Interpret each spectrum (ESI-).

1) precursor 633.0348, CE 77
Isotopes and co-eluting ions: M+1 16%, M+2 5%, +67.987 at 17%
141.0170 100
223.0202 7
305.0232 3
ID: Probably not a sample metabolite as such: salt cluster ion, C16H24O16Na7-. It comes off at 9.2 min.

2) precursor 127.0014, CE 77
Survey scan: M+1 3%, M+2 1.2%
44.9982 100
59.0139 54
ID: Probably not a sample metabolite as such: salt cluster ion, C3H4O4Na-. It comes off at 9.2 min.

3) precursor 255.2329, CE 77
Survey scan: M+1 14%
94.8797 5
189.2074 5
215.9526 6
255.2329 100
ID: The ion is C16H31O2-. It comes off at 9.2 min.

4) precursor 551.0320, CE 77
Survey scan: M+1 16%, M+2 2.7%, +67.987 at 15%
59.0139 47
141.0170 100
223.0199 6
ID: Probably not a sample metabolite as such: salt cluster ion, C14H21O14Na6-. It comes off at 9.2 min.

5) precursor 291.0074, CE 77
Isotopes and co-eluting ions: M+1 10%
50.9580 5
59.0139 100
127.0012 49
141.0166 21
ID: The ion is C7H14Cl2N2O4P-. A better scan would help confirm this. It comes off at 9.2 min.

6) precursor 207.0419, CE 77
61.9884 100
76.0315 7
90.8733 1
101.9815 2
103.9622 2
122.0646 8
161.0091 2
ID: Formula candidates: C9H7N2O4- (score 0.43, explains 61%). It comes off at 9.2 min.

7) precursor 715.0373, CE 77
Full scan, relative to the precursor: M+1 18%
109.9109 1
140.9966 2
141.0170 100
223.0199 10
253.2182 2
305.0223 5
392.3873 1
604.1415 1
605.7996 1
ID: Probably not a sample metabolite as such: salt cluster ion, C18H27O18Na8-. It comes off at 9.2 min.

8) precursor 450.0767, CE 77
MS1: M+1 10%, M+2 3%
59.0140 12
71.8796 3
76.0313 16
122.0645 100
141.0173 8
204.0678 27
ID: Formula candidates: C25H15F3NO2S- (score 0.19, explains 94%). It comes off at 9.2 min.

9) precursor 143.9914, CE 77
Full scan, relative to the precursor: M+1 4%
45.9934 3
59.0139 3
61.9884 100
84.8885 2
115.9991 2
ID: Probably not a sample metabolite as such: salt cluster ion, C2H3NO5Na-. It comes off at 9.2 min.

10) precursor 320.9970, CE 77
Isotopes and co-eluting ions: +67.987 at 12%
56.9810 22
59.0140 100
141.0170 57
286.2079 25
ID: Probably not a sample metabolite as such: salt cluster ion, C8H12O8Na2K-. A better scan would help confirm this. It comes off at 9.2 min.

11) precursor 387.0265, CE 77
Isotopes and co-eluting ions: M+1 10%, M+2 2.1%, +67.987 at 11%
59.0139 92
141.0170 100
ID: Probably not a sample metabolite as such: salt cluster ion, C10H15O10Na4-. It comes off at 9.2 min.

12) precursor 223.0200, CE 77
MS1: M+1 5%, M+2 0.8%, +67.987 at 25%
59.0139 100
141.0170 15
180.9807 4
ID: Probably not a sample metabolite as such: salt cluster ion, C6H9O6Na2-. It comes off at 9.2 min.

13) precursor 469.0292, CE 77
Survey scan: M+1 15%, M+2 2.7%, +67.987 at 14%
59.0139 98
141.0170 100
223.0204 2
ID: Probably not a sample metabolite as such: salt cluster ion, C12H18O12Na5-. It comes off at 9.2 min.

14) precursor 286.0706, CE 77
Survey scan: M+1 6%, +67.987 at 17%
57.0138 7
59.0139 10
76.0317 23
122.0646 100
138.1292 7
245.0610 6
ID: Not annotated. It comes off at 9.2 min.

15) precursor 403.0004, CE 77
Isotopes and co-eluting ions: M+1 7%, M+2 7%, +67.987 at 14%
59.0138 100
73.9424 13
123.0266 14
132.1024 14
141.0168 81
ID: Probably not a sample metabolite as such: salt cluster ion, C10H15O10Na3K-. A better scan would help confirm this. It comes off at 9.2 min.

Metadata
Organism: Escherichia coli
MS platform: Thermo Orbitrap Exploris 240
Material: bacterial cell pellet
Time: 4 h
Treatment: untreated growth control
Strain: clinical isolate
Data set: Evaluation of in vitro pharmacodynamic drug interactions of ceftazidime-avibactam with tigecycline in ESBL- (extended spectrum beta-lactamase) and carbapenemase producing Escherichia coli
